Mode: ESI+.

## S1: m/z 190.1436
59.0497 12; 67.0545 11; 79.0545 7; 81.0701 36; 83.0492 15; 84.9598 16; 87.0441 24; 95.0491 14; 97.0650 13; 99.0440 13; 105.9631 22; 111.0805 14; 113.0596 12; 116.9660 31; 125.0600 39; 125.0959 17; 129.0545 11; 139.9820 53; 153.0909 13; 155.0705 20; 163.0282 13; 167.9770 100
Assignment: Likely formula C9H16O3 ([M+NH4]+, ion C9H20NO3+). Much of the strong signal is not assigned to this ion. RT 0.6 min.

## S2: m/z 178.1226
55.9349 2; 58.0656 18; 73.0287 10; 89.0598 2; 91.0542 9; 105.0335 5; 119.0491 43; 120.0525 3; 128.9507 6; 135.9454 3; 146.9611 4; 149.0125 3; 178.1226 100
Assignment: Likely formula C11H16NO ([M]+, ion C11H16NO+). Estimated probability 0.84. RT 0.6 min.
Peak assignments: 178.1226 C11H16NO+ (precursor) | 119.0491 C8H7O+ (C3H9N lost) | 105.0335 C7H5O+ (C4H11N lost) | 91.0542 C7H7+ (C4H9NO lost) | 58.0656 C3H8N+
Ranked candidates for C11H16NO [M]+: 0.53 trimethyl(phenacyl)azanium, C[N+](C)(C)CC(=O)c1ccccc1 | 0.47 something else

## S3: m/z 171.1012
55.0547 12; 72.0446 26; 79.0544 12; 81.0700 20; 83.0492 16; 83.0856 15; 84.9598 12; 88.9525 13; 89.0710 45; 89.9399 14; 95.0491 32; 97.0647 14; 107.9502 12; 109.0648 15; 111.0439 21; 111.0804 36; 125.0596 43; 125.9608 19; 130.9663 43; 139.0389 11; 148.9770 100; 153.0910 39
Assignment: Likely formula C9H14O3 ([M+H]+, ion C9H15O3+). RT 0.6 min.

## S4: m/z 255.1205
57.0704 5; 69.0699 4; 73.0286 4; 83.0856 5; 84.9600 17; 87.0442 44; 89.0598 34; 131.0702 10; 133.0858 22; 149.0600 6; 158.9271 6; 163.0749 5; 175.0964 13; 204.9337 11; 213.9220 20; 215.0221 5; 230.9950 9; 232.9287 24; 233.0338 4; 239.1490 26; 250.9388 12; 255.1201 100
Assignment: Likely formula C11H20O5 ([M+Na]+, ion C11H20NaO5+). Estimated probability 0.77. RT 0.6 min.
Peak assignments: 255.1201 C11H20NaO5+ (precursor) | 175.0964 C8H15O4+ (C3H5NaO lost) | 163.0749 C10H11O2+ (CH9NaO3 lost) | 149.0600 C9H9O2+ | 133.0858 C6H13O3+ | 131.0702 C6H11O3+ | 89.0598 C4H9O2+ | 87.0442 C4H7O2+ | 83.0856 C6H11+ | 73.0286 C3H5O2+ | 69.0699 C5H9+ | 57.0704 C4H9+

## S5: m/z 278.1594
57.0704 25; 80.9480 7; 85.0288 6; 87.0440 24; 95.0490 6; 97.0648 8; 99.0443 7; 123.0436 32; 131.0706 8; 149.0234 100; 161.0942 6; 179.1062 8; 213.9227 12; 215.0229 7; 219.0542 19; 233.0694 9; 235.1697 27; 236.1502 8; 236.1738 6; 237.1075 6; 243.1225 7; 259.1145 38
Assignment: Likely formula C12H20O6 ([M+NH4]+, ion C12H24NO6+). Estimated probability 0.76. RT 0.6 min.
Peak assignments: 243.1225 C12H19O5+ (H2O + NH3 lost) | 236.1502 C10H22NO5+ (C2H2O lost) | 179.1062 C11H15O2+ (CH9NO4 lost) | 149.0234 C8H5O3+ | 131.0706 C6H11O3+ | 123.0436 C7H7O2+ | 99.0443 C5H7O2+ | 97.0648 C6H9O+ | 95.0490 C6H7O+ | 87.0440 C4H7O2+ | 85.0288 C4H5O2+ | 57.0704 C4H9+

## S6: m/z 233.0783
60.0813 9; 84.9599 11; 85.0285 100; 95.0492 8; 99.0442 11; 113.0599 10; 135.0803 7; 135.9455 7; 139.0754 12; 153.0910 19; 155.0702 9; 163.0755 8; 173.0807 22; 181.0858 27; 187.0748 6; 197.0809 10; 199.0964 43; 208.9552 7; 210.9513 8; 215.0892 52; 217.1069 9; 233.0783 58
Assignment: Tentative composition C11H14NaO4+. This spectrum alone may not be enough to confirm it. Estimated probability 0.74. RT 0.6 min.
Peak assignments: 233.0783 C11H14NaO4+ (precursor) | 197.0809 C10H13O4+ (CHNa lost) | 181.0858 C10H13O3+ (CHNaO lost) | 173.0807 C8H13O4+ (C3HNa lost) | 163.0755 C10H11O2+ (CH3NaO2 lost) | 155.0702 C8H11O3+ (C3H3NaO lost) | 153.0910 C9H13O2+ (C2HNaO2 lost) | 139.0754 C8H11O2+ (C3H3NaO2 lost) | 135.0803 C9H11O+ (C2H3NaO3 lost) | 113.0599 C6H9O2+ | 99.0442 C5H7O2+ | 95.0492 C6H7O+ | 85.0285 C4H5O2+

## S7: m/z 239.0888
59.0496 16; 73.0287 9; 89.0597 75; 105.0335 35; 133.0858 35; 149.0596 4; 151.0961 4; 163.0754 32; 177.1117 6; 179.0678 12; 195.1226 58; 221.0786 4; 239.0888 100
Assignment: Tentative composition C10H16NaO5+. A better scan would help confirm this. Estimated probability 0.70. RT 0.6 min.
Peak assignments: 239.0888 C10H16NaO5+ (precursor) | 221.0786 C10H14NaO4+ (H2O lost) | 179.0678 C8H12NaO3+ (C2H4O2 lost) | 163.0754 C10H11O2+ (H5NaO3 lost) | 151.0961 C6H15O4+ (C4HNaO lost) | 149.0596 C9H9O2+ (CH7NaO3 lost) | 133.0858 C6H13O3+ | 105.0335 C7H5O+ | 89.0597 C4H9O2+ | 73.0287 C3H5O2+ | 59.0496 C3H7O+

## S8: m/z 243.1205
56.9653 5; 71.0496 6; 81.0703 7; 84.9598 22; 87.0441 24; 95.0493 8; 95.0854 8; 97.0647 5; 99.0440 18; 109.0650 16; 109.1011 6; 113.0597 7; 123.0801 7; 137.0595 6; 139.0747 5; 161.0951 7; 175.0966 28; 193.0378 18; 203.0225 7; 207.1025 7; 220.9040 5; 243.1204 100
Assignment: Tentative composition C10H20NaO5+. Another ion of the same compound would help confirm this. Estimated probability 0.83. RT 0.7 min.
Peak assignments: 243.1204 C10H20NaO5+ (precursor) | 175.0966 C8H15O4+ (C2H5NaO lost) | 139.0747 C8H11O2+ | 137.0595 C8H9O2+ | 123.0801 C8H11O+ | 113.0597 C6H9O2+ | 109.1011 C8H13+ | 109.0650 C7H9O+ | 99.0440 C5H7O2+ | 97.0647 C6H9O+ | 95.0854 C7H11+ | 95.0493 C6H7O+ | 87.0441 C4H7O2+ | 81.0703 C6H9+ | 71.0496 C4H7O+

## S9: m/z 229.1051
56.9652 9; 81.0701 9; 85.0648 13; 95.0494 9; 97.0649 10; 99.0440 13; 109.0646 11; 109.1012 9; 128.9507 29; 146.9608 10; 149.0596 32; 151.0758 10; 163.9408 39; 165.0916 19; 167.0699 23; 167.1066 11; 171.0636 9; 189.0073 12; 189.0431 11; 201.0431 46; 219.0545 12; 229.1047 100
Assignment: Composition C9H18NaO5+; not identified further. A better scan would help confirm this. RT 0.7 min.

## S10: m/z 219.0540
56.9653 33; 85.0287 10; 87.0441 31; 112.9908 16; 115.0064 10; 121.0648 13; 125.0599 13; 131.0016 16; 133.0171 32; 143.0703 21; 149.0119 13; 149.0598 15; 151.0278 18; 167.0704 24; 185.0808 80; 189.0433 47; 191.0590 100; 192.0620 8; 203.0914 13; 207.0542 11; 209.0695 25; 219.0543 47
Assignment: Reads as calcium adduct ion (CaC7H15O5+). A better scan would help confirm this. Estimated probability 0.95. RT 0.7 min.

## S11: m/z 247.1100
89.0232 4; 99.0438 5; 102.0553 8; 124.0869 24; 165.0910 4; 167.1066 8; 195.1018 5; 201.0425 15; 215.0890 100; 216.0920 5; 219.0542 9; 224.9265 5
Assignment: Composition C10H19N2O3S+; not identified further. A better scan would help confirm this. Much of the strong signal is not assigned to this ion. RT 0.7 min.

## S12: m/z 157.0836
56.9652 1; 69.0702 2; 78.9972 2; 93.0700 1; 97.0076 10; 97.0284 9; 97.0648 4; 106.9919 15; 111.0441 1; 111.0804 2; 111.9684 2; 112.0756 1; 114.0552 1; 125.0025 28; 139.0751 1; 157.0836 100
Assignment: Tentative composition C6H14NaO3+. RT 0.7 min.

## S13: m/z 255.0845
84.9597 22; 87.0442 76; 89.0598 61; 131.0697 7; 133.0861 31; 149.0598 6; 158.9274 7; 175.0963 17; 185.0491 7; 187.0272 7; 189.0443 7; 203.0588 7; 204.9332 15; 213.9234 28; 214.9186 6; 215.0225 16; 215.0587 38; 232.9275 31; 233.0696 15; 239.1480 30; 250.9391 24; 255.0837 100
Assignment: Tentative composition C10H16NaO6+. RT 0.7 min.

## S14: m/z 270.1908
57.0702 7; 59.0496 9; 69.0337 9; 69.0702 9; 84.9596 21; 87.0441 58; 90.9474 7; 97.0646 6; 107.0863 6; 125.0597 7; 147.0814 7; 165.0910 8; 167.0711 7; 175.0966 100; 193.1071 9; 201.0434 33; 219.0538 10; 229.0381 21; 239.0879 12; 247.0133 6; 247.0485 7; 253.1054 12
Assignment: Tentative composition C11H28NO6+. Estimated probability 0.51. RT 0.7 min.
Peak assignments: 193.1071 C8H17O5+ (C3H11NO lost) | 175.0966 C8H15O4+ (C3H13NO2 lost) | 147.0814 C10H11O+ | 125.0597 C7H9O2+ | 107.0863 C8H11+ | 97.0646 C6H9O+ | 87.0441 C4H7O2+ | 69.0702 C5H9+ | 69.0337 C4H5O+ | 59.0496 C3H7O+ | 57.0702 C4H9+

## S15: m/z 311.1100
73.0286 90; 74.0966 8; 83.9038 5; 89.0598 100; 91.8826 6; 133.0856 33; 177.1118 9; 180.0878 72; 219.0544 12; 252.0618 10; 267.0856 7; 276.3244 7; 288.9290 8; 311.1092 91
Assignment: Small ions: 89.0598 C4H9O2+, 74.0966 C4H12N+, 73.0286 C3H5O2+. RT 0.7 min.

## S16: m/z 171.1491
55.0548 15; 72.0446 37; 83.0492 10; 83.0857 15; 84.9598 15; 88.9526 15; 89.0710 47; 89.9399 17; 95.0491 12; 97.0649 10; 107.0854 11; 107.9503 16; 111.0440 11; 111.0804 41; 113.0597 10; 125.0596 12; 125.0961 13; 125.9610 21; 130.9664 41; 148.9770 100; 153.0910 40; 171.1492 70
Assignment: Tentative composition C9H19N2O+. Much of the strong signal is not assigned to this ion. RT 0.7 min.

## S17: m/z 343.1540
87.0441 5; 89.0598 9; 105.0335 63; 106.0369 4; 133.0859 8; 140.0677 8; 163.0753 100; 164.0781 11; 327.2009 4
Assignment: [M+H]+ of C20H22O5; best candidate, uncertain: Di(propylene glycol) dibenzoate, CC(COCC(C)OC(=O)c1ccccc1)OC(=O)c1ccccc1. Class: Benzene and substituted derivatives. Estimated probability 0.60. RT 0.7 min.
Peak assignments: 163.0753 C10H11O2+ | 105.0335 C7H5O+ | 87.0441 C4H7O2+
Ranked candidates for C20H22O5 [M+H]+: 0.60 Di(propylene glycol) dibenzoate, CC(COCC(C)OC(=O)c1ccccc1)OC(=O)c1ccccc1 | 0.11 2-(2-benzoyloxypropoxy)propyl benzoate, CC(COC(=O)c1ccccc1)OCC(C)OC(=O)c1ccccc1 | 0.10 3-(3-benzoyloxypropoxy)propyl benzoate, O=C(OCCCOCCCOC(=O)c1ccccc1)c1ccccc1 | 0.09 2-(1-benzoyloxypropan-2-yloxy)propyl benzoate, CC(COC(=O)c1ccccc1)OC(C)COC(=O)c1ccccc1 | 0.10 something else

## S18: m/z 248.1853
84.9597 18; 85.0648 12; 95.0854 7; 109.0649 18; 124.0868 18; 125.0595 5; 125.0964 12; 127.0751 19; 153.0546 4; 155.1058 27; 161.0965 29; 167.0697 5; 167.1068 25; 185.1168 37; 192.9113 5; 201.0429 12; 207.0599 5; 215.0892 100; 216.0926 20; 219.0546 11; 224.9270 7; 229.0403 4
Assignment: Likely formula C12H22O4 ([M+NH4]+, ion C12H26NO4+). RT 0.7 min.

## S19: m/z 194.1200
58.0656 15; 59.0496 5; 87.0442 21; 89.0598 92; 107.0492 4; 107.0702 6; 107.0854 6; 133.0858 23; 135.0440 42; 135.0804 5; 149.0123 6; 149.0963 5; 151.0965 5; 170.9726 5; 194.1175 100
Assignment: Likely formula C11H15NO2 ([M+H]+, ion C11H16NO2+). Estimated probability 0.87. RT 0.7 min.
Peak assignments: 194.1175 C11H16NO2+ (precursor) | 149.0963 C10H13O+ (CH3NO lost) | 135.0804 C9H11O+ (C2H5NO lost) | 135.0440 C8H7O2+ (C3H9N lost) | 107.0854 C8H11+ (C3H5NO2 lost) | 107.0492 C7H7O+ (C4H9NO lost) | 87.0442 C4H7O2+ | 59.0496 C3H7O+ | 58.0656 C3H8N+

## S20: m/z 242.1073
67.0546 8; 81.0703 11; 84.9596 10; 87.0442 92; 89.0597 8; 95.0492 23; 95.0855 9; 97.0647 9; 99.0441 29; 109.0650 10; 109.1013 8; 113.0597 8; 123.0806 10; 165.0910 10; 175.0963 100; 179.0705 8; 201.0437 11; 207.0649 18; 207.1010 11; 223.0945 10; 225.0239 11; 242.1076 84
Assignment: Small ions: 109.1013 C8H13+, 95.0855 C7H11+, 89.0597 C4H9O2+, 81.0703 C6H9+, 67.0546 C5H7+. RT 0.7 min.

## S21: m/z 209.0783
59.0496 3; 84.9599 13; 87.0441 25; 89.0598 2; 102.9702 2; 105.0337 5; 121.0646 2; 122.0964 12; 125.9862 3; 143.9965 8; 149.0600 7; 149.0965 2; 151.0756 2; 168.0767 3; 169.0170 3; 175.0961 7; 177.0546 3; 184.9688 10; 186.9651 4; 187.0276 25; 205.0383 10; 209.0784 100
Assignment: Composition C9H14NaO4+; not identified further. Another ion of the same compound would help confirm this. RT 0.8 min.

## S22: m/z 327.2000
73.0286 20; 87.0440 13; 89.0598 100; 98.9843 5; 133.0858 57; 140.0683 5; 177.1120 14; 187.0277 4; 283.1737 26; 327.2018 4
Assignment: [M+H]+ of C14H30O8; best candidate, uncertain: heptaethylene glycol, OCCOCCOCCOCCOCCOCCOCCO. Estimated probability 0.58. RT 0.8 min.
Peak assignments: 327.2018 C14H31O8+ (precursor) | 283.1737 C12H27O7+ (C2H4O lost) | 177.1120 C8H17O4+ | 133.0858 C6H13O3+ | 89.0598 C4H9O2+ | 87.0440 C4H7O2+ | 73.0286 C3H5O2+
Ranked candidates for C14H30O8 [M+H]+: 0.58 heptaethylene glycol, OCCOCCOCCOCCOCCOCCOCCO | 0.42 something else

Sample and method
Organism: Homo sapiens
Instrument: Q Exactive
Study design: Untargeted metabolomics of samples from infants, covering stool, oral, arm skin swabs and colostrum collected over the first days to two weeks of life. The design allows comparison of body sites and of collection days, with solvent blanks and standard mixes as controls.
Extract: ethanol-water (9:1)
Material: oral cavity swab
Time: day 1
Method: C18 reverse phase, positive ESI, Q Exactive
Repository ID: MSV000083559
